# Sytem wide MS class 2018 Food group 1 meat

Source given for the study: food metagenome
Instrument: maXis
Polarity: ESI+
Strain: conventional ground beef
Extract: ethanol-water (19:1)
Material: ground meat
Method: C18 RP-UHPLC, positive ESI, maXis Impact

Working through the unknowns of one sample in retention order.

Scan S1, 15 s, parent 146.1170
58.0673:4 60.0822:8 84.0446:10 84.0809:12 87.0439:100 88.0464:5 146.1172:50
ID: [M]+ of C7H16NO2; best candidate, uncertain: Acetylcholine, CC(=O)OCC[N+](C)(C)C. Estimated probability 0.56.
Peak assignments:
- 146.1172 = C7H16NO2+ precursor
- 87.0439 = C4H7O2+ loss of C3H9N
- 84.0809 = C5H10N+ loss of C2H6O2
- 84.0446 = C4H6NO+ loss of C3H10O
Ranked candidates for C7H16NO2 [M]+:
- 56% Acetylcholine, CC(=O)OCC[N+](C)(C)C
- 9% Deoxycarnitine, C[N+](C)(C)CCCC(=O)O
- 35% none of these

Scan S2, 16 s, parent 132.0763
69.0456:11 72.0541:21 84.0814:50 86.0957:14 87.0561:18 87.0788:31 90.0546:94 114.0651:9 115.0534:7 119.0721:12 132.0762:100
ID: [M+H]+ of C4H9N3O2, probably Creatine, CN(CC(=O)O)C(=N)N. A better scan would help confirm this. Estimated probability 0.78.
Peak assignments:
- 132.0762 = C4H10N3O2+ precursor
- 114.0651 = C4H8N3O+ loss of H2O
- 90.0546 = C3H8NO2+ loss of CH2N2
- 87.0561 = C3H7N2O+ loss of CH3NO
Ranked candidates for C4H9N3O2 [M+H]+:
- 78% Creatine, CN(CC(=O)O)C(=N)N
- 22% none of these

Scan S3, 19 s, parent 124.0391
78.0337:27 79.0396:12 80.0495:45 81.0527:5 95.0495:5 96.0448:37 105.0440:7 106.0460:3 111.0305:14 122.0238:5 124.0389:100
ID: [M+H]+ of C6H5NO2, probably nicotinic acid, O=C(O)c1cccnc1. Estimated probability 0.87.
Peak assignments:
- 124.0389 = C6H6NO2+ precursor
- 111.0305 = C5H5NO2+•
- 96.0448 = C5H6NO+ loss of CO
- 80.0495 = C5H6N+ loss of CO2
- 78.0337 = C5H4N+ loss of CH2O2
Ranked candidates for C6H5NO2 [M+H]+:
- 87% nicotinic acid, O=C(O)c1cccnc1
- 13% none of these

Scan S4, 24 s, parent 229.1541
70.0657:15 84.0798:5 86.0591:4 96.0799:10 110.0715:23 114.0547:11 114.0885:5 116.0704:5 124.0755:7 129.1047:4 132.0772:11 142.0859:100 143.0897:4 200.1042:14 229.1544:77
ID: [M]+ of C11H21N2O3; best candidate, uncertain: Tmap, CC(C(=O)N1CCCC1C(=O)[O-])[N+](C)(C)C. Estimated probability 0.64.
Peak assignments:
- 229.1544 = C11H21N2O3+ precursor
- 142.0859 = C7H12NO2+ loss of C4H9NO
- 124.0755 = C7H10NO+ loss of C4H11NO2
- 116.0704 = C5H10NO2+ loss of C6H11NO
- 114.0547 = C5H8NO2+ loss of C6H13NO
- 96.0799 = C6H10N+ loss of C5H11NO3
- 86.0591 = C4H8NO+ loss of C7H13NO2
- 84.0798 = C5H10N+ loss of C6H11NO3
- 70.0657 = C4H8N+ loss of C7H13NO3
Ranked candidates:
- 64% Tmap, CC(C(=O)N1CCCC1C(=O)[O-])[N+](C)(C)C as [M]+
- 3% C[N+](C)(C)CCC(=O)N1CCCC1C(=O)O as [M]+ (in silico)
- 33% none of these

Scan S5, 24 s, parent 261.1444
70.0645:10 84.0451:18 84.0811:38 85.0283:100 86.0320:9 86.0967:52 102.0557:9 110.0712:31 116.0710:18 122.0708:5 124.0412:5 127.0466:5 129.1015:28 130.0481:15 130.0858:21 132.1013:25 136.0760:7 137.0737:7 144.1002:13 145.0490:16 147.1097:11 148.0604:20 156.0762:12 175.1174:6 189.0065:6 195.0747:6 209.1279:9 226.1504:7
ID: Ion C11H21N2O5+, likely [M+H]+ of C11H20N2O5; structure open. Estimated probability 0.78.
Peak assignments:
- 148.0604 = C5H10NO4+ loss of C6H11NO
- 145.0490 = C6H9O4+ loss of C5H12N2O
- 136.0760 = C8H10NO+ loss of C3H11NO4
- 132.1013 = C6H14NO2+ loss of C5H7NO3
- 130.0858 = C6H12NO2+ loss of C5H9NO3
- 129.1015 = C6H13N2O+ loss of C5H8O4
- 116.0710 = C5H10NO2+ loss of C6H11NO3
- 102.0557 = C4H8NO2+ loss of C7H13NO3
- 86.0967 = C5H12N+ loss of C6H9NO5
- 85.0283 = C4H5O2+ loss of C7H16N2O3
- 84.0811 = C5H10N+ loss of C6H11NO5
- 84.0451 = C4H6NO+ loss of C7H15NO4
- 70.0645 = C4H8N+ loss of C7H13NO5

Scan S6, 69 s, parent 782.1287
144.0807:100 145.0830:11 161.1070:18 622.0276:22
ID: Low-mass fragments fit 161.1070 C10H13N2+, 144.0807 C10H10N+.

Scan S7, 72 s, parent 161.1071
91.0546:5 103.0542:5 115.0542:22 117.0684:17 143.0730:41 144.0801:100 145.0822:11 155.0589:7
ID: [M+H]+ of C10H12N2, probably Tryptamine, NCCc1c[nH]c2ccccc12. Estimated probability 0.83.
Peak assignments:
- 144.0801 = C10H10N+ loss of NH3
- 143.0730 = C10H9N+•
- 115.0542 = C9H7+ loss of CH6N2
- 103.0542 = C8H7+ loss of C2H6N2
- 91.0546 = C7H7+ loss of C3H6N2
Ranked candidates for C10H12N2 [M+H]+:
- 83% Tryptamine, NCCc1c[nH]c2ccccc12
- 17% none of these

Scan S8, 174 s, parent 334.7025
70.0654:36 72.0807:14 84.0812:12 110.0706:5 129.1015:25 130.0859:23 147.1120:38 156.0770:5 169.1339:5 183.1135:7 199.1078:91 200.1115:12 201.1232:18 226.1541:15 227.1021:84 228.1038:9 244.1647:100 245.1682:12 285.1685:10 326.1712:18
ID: Low-mass fragments fit 110.0706 C5H8N3+, 84.0812 C5H10N+, 72.0807 C4H10N+, 70.0654 C4H8N+. Commonly read as 70.0654 (proline immonium), though other structures fit.

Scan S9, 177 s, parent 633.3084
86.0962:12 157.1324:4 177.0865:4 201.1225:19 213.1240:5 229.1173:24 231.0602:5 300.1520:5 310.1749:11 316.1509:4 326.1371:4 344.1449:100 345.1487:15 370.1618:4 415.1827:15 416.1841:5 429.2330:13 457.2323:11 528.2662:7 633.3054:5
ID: Best ion formula, uncertain: C26H45N6O12+. Estimated probability 0.69.
Peak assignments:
- 633.3054 = C26H45N6O12+ precursor
- 528.2662 = C23H38N5O9+ loss of C3H7NO3
- 415.1827 = C17H27N4O8+
- 344.1449 = C14H22N3O7+
- 326.1371 = C19H20NO4+
- 310.1749 = C15H24N3O4+
- 231.0602 = C8H11N2O6+
- 229.1173 = C10H17N2O4+
- 213.1240 = C10H17N2O3+
- 201.1225 = C9H17N2O3+
- 177.0865 = C6H13N2O4+
- 157.1324 = C8H17N2O+
- 86.0962 = C5H12N+

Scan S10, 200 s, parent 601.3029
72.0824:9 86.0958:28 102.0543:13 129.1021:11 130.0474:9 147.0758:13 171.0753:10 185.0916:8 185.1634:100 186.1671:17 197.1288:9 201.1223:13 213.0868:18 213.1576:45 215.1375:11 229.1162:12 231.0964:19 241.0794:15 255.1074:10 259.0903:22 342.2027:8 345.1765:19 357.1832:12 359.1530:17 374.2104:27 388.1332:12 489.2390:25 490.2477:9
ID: Low-mass fragments fit 171.0753 C7H11N2O3+, 147.0758 C5H11N2O3+, 129.1021 C6H13N2O+, 102.0543 C4H8NO2+, 86.0958 C5H12N+. Commonly read as 86.0958 (leucine or isoleucine immonium), though other structures fit.

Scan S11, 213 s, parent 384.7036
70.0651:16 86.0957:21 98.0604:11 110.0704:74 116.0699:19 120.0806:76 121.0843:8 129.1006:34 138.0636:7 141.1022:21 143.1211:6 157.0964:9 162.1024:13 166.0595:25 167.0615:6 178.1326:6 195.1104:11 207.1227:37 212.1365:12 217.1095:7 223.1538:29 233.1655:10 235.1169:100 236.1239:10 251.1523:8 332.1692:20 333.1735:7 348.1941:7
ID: Low-mass fragments fit 141.1022 C7H13N2O+, 120.0806 C8H10N+, 116.0699 C5H10NO2+, 110.0704 C5H8N3+, 98.0604 C5H8NO+, 86.0957 C5H12N+, 70.0651 C4H8N+. Commonly read as 120.0806 (phenylalanine immonium), 110.0704 (histidine immonium), 86.0957 (leucine or isoleucine immonium), though other structures fit.

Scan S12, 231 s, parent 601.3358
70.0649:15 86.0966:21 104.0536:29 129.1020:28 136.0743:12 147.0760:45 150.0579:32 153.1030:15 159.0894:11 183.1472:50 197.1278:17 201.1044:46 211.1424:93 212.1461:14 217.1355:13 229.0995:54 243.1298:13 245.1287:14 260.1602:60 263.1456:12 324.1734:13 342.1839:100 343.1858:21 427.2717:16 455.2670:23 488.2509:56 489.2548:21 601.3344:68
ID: Ion C27H49N6O7S+, likely [M+H]+ of C27H48N6O7S; structure open. Estimated probability 0.86.
Peak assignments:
- 601.3344 = C27H49N6O7S+ precursor
- 488.2509 = C21H38N5O6S+ loss of C6H11NO
- 455.2670 = C22H39N4O4S+ loss of C5H10N2O3
- 342.1839 = C16H28N3O3S+
- 260.1602 = C11H22N3O4+
- 245.1287 = C14H17N2O2+
- 243.1298 = C6H19N4O6+
- 217.1355 = C10H21N2OS+
- 211.1424 = C9H17N5O+•
- 201.1044 = C9H17N2OS+
- 197.1278 = C10H17N2O2+
- 150.0579 = C5H12NO2S+
- 147.0760 = C5H11N2O3+
- 136.0743 = C6H8N4+•
- 129.1020 = C6H13N2O+
- 104.0536 = C4H10NS+
- 86.0966 = C5H12N+
- 70.0649 = C4H8N+

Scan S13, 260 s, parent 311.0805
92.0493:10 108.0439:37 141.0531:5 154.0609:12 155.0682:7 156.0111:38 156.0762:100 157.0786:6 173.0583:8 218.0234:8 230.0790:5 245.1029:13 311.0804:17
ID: [M+H]+ of C12H14N4O4S, probably Sulfadimethoxine, COc1cc(NS(=O)(=O)c2ccc(N)cc2)nc(OC)n1. Estimated probability 0.79.
Peak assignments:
- 311.0804 = C12H15N4O4S+ precursor
- 245.1029 = C12H13N4O2+ loss of H2O2S
- 218.0234 = C6H8N3O4S+ loss of C6H7N
- 156.0762 = C6H10N3O2+ loss of C6H5NO2S
- 156.0111 = C6H6NO2S+ loss of C6H9N3O2
- 154.0609 = C6H8N3O2+ loss of C6H7NO2S
- 108.0439 = C6H6NO+
- 92.0493 = C6H6N+
Ranked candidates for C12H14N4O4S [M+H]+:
- 79% Sulfadimethoxine, COc1cc(NS(=O)(=O)c2ccc(N)cc2)nc(OC)n1
- 9% sulphamoprine, COc1cc(OC)nc(NS(=O)(=O)c2ccc(N)cc2)n1
- 5% Sulfadoxine, COc1ncnc(NS(=O)(=O)c2ccc(N)cc2)c1OC
- 7% none of these

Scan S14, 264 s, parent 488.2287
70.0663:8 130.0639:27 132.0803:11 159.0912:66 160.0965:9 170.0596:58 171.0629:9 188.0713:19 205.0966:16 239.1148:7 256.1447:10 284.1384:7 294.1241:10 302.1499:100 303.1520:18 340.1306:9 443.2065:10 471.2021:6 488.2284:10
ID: Likely NC(Cc1c[nH]c2ccccc12)C(=O)N1CCCC1C(=O)NC(Cc1c[nH]c2ccccc12)C(=O)O or a close isomer (C27H29N5O4, [M+H]+). Estimated probability 0.74.
Peak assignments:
- 488.2284 = C27H30N5O4+ precursor
- 471.2021 = C27H27N4O4+ loss of NH3
- 443.2065 = C26H27N4O3+ loss of CH3NO
- 302.1499 = C16H20N3O3+ loss of C11H10N2O
- 294.1241 = C17H16N3O2+ loss of C10H14N2O2
- 284.1384 = C16H18N3O2+
- 256.1447 = C15H18N3O+
- 205.0966 = C11H13N2O2+
- 170.0596 = C11H8NO+
- 159.0912 = C10H11N2+
- 132.0803 = C9H10N+
- 130.0639 = C9H8N+
Ranked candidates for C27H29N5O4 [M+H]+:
- 74% NC(Cc1c[nH]c2ccccc12)C(=O)N1CCCC1C(=O)NC(Cc1c[nH]c2ccccc12)C(=O)O
- 26% none of these

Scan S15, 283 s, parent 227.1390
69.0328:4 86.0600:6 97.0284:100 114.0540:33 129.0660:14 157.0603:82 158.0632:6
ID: [M+H]+ of C11H18N2O3; best candidate, uncertain: pentobarbital, CCCC(C)C1(CC)C(=O)NC(=O)NC1=O. Estimated probability 0.58.
Peak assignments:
- 157.0603 = C6H9N2O3+ loss of C5H10
- 129.0660 = C5H9N2O2+ loss of C6H10O
- 114.0540 = C5H8NO2+ loss of C6H11NO
- 97.0284 = C5H5O2+ loss of C6H14N2O
- 86.0600 = C4H8NO+ loss of C7H11NO2
- 69.0328 = C4H5O+ loss of C7H14N2O2
Ranked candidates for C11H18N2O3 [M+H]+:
- 58% pentobarbital, CCCC(C)C1(CC)C(=O)NC(=O)NC1=O
- 6% 5-ethyl-5-pentan-3-yl-1,3-diazinane-2,4,6-trione, CCC(CC)C1(CC)C(=O)NC(=O)NC1=O
- 6% Amobarbital, CCC1(CCC(C)C)C(=O)N=C(O)NC1=O
- 5% 5-ethyl-1-pentan-2-yl-1,3-diazinane-2,4,6-trione, CCCC(C)N1C(=O)NC(=O)C(CC)C1=O
- 25% none of these

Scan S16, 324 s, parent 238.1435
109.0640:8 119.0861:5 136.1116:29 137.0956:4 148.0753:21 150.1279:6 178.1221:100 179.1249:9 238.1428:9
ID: Ion C13H20NO3+, likely [M+H]+ of C13H19NO3; structure open. Estimated probability 0.86.
Peak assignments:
- 238.1428 = C13H20NO3+ precursor
- 178.1221 = C11H16NO+ loss of C2H4O2
- 150.1279 = C10H16N+ loss of C3H4O3
- 148.0753 = C9H10NO+ loss of C4H10O2
- 137.0956 = C9H13O+ loss of C4H7NO2
- 136.1116 = C9H14N+ loss of C4H6O3
- 119.0861 = C9H11+ loss of C4H9NO3
- 109.0640 = C7H9O+ loss of C6H11NO2

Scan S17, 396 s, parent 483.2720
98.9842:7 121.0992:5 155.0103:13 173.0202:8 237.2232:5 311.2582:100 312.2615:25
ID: A weak lead: LPG 16:1, C22H43O9P, [M+H]+. Estimated probability 0.56.
Peak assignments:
- 311.2582 = C19H35O3+ loss of C3H9O6P
- 173.0202 = C3H10O6P+
- 155.0103 = C3H8O5P+
- 98.9842 = H4O4P+

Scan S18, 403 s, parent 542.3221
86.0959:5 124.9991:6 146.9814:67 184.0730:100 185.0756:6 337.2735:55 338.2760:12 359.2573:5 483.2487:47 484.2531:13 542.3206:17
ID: Best ion formula, uncertain: C26H50NNaO7P+. Estimated probability 0.87.
Peak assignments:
- 542.3206 = C26H50NNaO7P+ precursor
- 483.2487 = C23H41NaO7P+ loss of C3H9N
- 359.2573 = C23H35O3+ loss of C3H15NNaO4P
- 337.2735 = C21H37O3+
- 146.9814 = C2H5NaO4P+
- 86.0959 = C5H12N+

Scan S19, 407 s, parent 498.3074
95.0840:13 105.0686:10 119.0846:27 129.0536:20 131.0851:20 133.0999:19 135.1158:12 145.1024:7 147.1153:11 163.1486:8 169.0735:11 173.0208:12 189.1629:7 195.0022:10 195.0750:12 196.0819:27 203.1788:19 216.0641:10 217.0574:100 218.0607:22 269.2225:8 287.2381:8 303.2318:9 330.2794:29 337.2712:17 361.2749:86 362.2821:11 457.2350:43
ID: Best ion formula, uncertain: C26H44NO8+. Estimated probability 0.53.
Peak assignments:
- 362.2821 = C23H38O3+•
- 361.2749 = C23H37O3+ loss of C3H7NO5
- 330.2794 = C22H36NO+ loss of C4H8O7
- 303.2318 = C20H31O2+ loss of C6H13NO6
- 217.0574 = C8H11NO6+•
- 216.0641 = C12H10NO3+
- 203.1788 = C15H23+
- 196.0819 = C6H14NO6+
- 189.1629 = C14H21+
- 169.0735 = C8H11NO3+•
- 163.1486 = C12H19+
- 135.1158 = C10H15+
- 131.0851 = C10H11+
- 129.0536 = C6H9O3+
- 119.0846 = C9H11+
